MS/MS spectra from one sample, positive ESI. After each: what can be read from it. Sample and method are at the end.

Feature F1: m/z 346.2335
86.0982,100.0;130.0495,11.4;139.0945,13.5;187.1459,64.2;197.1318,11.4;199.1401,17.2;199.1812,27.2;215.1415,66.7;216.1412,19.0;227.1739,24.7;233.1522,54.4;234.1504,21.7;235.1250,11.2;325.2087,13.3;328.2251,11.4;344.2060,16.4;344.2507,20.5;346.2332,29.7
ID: Ion C16H32N3O5+, likely [M+H]+ of C16H31N3O5; structure open. A better scan would help confirm this. It comes off at 166 s.
Fragment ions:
- 130.0495 = C5H8NO3+
- 187.1459 = C9H19N2O2+
- 197.1318 = C15H17+
- 199.1812 = C11H23N2O+
- 227.1739 = C12H23N2O2+
- 233.1522 = C15H21O2+
- 234.1504 = C14H20NO2+
- 328.2251 = C16H30N3O4+
- 346.2332 = C16H32N3O5+ (precursor)

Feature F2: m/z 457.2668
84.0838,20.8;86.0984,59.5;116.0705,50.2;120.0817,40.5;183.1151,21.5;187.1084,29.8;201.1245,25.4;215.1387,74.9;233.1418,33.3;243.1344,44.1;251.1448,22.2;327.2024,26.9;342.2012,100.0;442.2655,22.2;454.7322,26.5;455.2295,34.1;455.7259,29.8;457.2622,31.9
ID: Best ion formula, uncertain: C21H37N4O7+. It comes off at 175 s.
Fragment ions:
- 116.0705 = C5H10NO2+
- 120.0817 = C8H10N+
- 183.1151 = C14H15+
- 187.1084 = C8H15N2O3+
- 201.1245 = C9H17N2O3+
- 215.1387 = C10H19N2O3+
- 243.1344 = C11H19N2O4+
- 251.1448 = C18H19O+
- 327.2024 = C15H27N4O4+
- 342.2012 = C16H28N3O5+
- 457.2622 = C21H37N4O7+ (precursor)

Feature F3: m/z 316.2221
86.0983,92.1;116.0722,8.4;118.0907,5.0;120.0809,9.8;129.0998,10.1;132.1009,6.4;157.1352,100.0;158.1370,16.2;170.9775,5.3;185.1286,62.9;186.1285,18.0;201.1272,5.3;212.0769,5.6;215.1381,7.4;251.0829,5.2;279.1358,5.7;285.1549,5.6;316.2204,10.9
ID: Best ion formula, uncertain: C15H30N3O4+. A better scan would help confirm this. Much of the strong signal is not assigned to this ion. It comes off at 163 s.

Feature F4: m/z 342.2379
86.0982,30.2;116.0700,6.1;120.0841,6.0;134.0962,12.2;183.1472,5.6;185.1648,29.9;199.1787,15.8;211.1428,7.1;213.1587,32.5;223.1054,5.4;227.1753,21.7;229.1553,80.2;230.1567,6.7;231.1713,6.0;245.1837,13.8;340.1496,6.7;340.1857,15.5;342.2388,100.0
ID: Tentatively diprotin A, CCC(C)C(N)C(=O)N1CCCC1C(=O)NC(C(=O)O)C(C)CC or a related isomer (C17H31N3O4, [M+H]+). Class: Carboxylic acids and derivatives. It comes off at 174 s.
Structure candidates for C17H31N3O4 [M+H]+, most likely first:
- diprotin A, CCC(C)C(N)C(=O)N1CCCC1C(=O)NC(C(=O)O)C(C)CC: 0.15
- none of these: 0.85
Fragment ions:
- 116.0700 = C5H10NO2+
- 134.0962 = C9H12N+
- 183.1472 = C10H19N2O+
- 185.1648 = C10H21N2O+
- 199.1787 = C11H23N2O+
- 211.1428 = C11H19N2O2+
- 213.1587 = C11H21N2O2+
- 227.1753 = C12H23N2O2+
- 229.1553 = C11H21N2O3+
- 231.1713 = C11H23N2O3+
- 245.1837 = C12H25N2O3+
- 342.2388 = C17H32N3O4+ (precursor)

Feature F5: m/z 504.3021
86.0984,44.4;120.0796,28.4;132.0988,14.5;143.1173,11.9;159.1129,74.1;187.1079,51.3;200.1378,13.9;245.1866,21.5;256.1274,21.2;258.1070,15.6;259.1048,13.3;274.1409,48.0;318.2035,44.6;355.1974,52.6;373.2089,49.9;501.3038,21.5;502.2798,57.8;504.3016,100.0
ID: Best ion formula, uncertain: C21H46NO12+. This spectrum alone may not be enough to confirm it. Much of the strong signal is not assigned to this ion. It comes off at 169 s.

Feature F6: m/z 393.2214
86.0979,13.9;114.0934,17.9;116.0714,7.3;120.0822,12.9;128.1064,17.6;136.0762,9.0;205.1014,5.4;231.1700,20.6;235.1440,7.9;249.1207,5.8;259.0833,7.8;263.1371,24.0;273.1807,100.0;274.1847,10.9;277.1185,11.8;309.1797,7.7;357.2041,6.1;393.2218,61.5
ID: Neutral losses: C6H10O5 to 231.1700. Fragments with one fitting formula: 116.0714 C5H10NO2+, 86.0979 C5H12N+. Formula candidates: C17H33N2O8+, score 0.24. It comes off at 170 s.

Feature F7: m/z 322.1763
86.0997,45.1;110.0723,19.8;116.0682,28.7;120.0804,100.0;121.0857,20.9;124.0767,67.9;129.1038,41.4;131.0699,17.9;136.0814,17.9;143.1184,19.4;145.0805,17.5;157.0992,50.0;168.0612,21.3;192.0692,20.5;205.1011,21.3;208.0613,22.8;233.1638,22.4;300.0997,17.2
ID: Best ion formula, uncertain: C16H24N3O4+. It comes off at 158 s.
Fragment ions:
- 120.0804 = C8H10N+
- 124.0767 = C7H10NO+
- 129.1038 = C6H13N2O+
- 131.0699 = C6H11O3+
- 143.1184 = C7H15N2O+
- 208.0613 = C10H10NO4+
- 233.1638 = C14H21N2O+

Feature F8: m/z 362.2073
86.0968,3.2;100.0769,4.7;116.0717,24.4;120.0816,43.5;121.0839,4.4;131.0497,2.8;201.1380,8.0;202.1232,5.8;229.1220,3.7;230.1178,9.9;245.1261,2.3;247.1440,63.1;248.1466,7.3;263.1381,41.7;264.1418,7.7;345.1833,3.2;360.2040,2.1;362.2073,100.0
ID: Tentatively Val-Phe-Pro, CC(C)C(N)C(=O)NC(Cc1ccccc1)C(=O)N1CCCC1C(=O)O or a related isomer (C19H27N3O4, [M+H]+). Class: Carboxylic acids and derivatives. It comes off at 163 s.
Fragment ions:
- 86.0968 = C5H12N+
- 100.0769 = C5H10NO+
- 116.0717 = C5H10NO2+
- 120.0816 = C8H10N+
- 131.0497 = C9H7O+
- 201.1380 = C13H17N2+
- 202.1232 = C13H16NO+
- 229.1220 = C15H17O2+
- 230.1178 = C14H16NO2+
- 247.1440 = C14H19N2O2+
- 263.1381 = C14H19N2O3+
- 345.1833 = C19H25N2O4+

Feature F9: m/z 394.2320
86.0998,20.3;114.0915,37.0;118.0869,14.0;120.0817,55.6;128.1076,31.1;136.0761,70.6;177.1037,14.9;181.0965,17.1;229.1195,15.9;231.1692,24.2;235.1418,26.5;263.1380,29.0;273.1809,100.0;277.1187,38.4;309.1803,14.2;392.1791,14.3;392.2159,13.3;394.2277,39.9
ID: Ion formula C20H32N3O5+; adduct and structure open. A better scan would help confirm this. It comes off at 169 s.
Structure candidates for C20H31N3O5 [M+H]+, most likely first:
- Tyr-Val-Leu, CC(C)CC(NC(=O)C(NC(=O)C(N)Cc1ccc(O)cc1)C(C)C)C(=O)O: 0.15
- Tyr-Leu-Val, CC(C)CC(NC(=O)C(N)Cc1ccc(O)cc1)C(=O)NC(C(=O)O)C(C)C: 0.07
- Tyr-Val-Ile, CCC(C)C(NC(=O)C(NC(=O)C(N)Cc1ccc(O)cc1)C(C)C)C(=O)O: 0.06
- Val-Tyr-Ile, CCC(C)C(NC(=O)C(Cc1ccc(O)cc1)NC(=O)C(N)C(C)C)C(=O)O: 0.03
- none of these: 0.69
Fragment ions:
- 114.0915 = C6H12NO+
- 118.0869 = C5H12NO2+
- 120.0817 = C8H10N+
- 128.1076 = C7H14NO+
- 136.0761 = C8H10NO+
- 177.1037 = C10H13N2O+
- 181.0965 = C9H13N2O2+
- 229.1195 = C10H17N2O4+
- 231.1692 = C11H23N2O3+
- 263.1380 = C14H19N2O3+
- 273.1809 = C13H25N2O4+
- 277.1187 = C14H17N2O4+
- 309.1803 = C16H25N2O4+

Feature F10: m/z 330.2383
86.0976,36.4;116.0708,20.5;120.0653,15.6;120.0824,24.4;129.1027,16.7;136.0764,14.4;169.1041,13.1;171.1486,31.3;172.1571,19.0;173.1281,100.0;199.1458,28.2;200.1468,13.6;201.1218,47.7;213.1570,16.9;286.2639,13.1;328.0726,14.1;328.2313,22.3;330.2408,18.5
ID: Ion C16H32N3O4+, likely [M+H]+ of C16H31N3O4; structure open. A better scan would help confirm this. It comes off at 162 s.
Fragment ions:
- 86.0976 = C5H12N+
- 116.0708 = C5H10NO2+
- 120.0653 = C4H10NO3+
- 129.1027 = C6H13N2O+
- 136.0764 = C8H10NO+
- 171.1486 = C9H19N2O+
- 173.1281 = C8H17N2O2+
- 201.1218 = C9H17N2O3+
- 330.2408 = C16H32N3O4+ (precursor)

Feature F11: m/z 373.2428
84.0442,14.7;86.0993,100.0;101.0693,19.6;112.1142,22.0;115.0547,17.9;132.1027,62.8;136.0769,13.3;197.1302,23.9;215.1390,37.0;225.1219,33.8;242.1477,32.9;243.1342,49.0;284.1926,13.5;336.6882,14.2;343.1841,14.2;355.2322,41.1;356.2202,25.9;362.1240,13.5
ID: Ion C17H33N4O5+, likely [M+H]+ of C17H32N4O5; structure open. Class: Polypeptides. A better scan would help confirm this. It comes off at 165 s.
Fragment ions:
- 84.0442 = C4H6NO+
- 101.0693 = C4H9N2O+
- 115.0547 = C9H7+
- 132.1027 = C6H14NO2+
- 136.0769 = C8H10NO+
- 215.1390 = C10H19N2O3+
- 225.1219 = C11H17N2O3+
- 242.1477 = C11H20N3O3+
- 243.1342 = C11H19N2O4+
- 355.2322 = C17H31N4O4+
- 356.2202 = C17H30N3O5+

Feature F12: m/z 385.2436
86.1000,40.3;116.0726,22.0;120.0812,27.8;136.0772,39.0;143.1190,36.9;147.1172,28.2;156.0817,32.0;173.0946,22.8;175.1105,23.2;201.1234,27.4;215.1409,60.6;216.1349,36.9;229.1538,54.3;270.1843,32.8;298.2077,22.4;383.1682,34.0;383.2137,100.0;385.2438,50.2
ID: Ion C18H33N4O5+, likely [M+H]+ of C18H32N4O5; structure open. A better scan would help confirm this. It comes off at 162 s.
Fragment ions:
- 120.0812 = C8H10N+
- 136.0772 = C8H10NO+
- 143.1190 = C7H15N2O+
- 147.1172 = C11H15+
- 156.0817 = C11H10N+
- 175.1105 = C12H15O+
- 201.1234 = C9H17N2O3+
- 216.1349 = C9H18N3O3+
- 229.1538 = C11H21N2O3+
- 385.2438 = C18H33N4O5+ (precursor)

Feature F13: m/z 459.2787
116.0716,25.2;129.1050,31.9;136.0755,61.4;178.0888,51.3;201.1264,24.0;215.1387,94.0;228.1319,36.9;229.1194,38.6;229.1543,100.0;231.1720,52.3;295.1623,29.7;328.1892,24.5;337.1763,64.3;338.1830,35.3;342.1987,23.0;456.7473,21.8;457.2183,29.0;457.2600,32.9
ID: Fragments with one fitting formula: 116.0716 C5H10NO2+. It comes off at 168 s.

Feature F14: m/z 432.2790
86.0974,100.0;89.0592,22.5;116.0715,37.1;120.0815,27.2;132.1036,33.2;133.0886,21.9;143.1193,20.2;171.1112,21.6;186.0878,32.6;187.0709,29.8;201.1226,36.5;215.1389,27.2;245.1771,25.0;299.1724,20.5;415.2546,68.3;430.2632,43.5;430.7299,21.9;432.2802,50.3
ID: Ion formula C18H42NO10+; adduct and structure open. A better scan would help confirm this. It comes off at 163 s.

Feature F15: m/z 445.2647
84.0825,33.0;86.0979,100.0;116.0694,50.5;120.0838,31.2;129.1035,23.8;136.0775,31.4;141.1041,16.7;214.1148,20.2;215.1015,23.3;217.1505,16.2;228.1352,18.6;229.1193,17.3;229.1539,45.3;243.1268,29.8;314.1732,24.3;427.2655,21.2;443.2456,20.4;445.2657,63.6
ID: Ion C20H37N4O7+, likely [M+H]+ of C20H36N4O7; structure open. A better scan would help confirm this. It comes off at 165 s.
Fragment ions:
- 86.0979 = C5H12N+
- 116.0694 = C5H10NO2+
- 129.1035 = C6H13N2O+
- 215.1015 = C9H15N2O4+
- 228.1352 = C10H18N3O3+
- 229.1193 = C10H17N2O4+
- 229.1539 = C11H21N2O3+
- 445.2657 = C20H37N4O7+ (precursor)

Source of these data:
Organism or sample type: Mus musculus
Acquired on: maXis
Preparation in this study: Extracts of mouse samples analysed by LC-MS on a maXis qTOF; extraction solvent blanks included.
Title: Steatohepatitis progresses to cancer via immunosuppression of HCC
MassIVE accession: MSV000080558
